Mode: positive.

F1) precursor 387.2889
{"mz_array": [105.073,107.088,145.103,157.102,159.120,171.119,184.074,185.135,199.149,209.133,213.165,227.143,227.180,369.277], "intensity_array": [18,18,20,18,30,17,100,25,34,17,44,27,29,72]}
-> Mass differences fit H2O to 369.277. Retention 5.6 min.

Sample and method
Source given for the study: animalia
Instrument: maXis
Preparation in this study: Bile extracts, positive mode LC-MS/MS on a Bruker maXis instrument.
Material: bile
Method: positive mode LC-MS/MS, maXis
Project: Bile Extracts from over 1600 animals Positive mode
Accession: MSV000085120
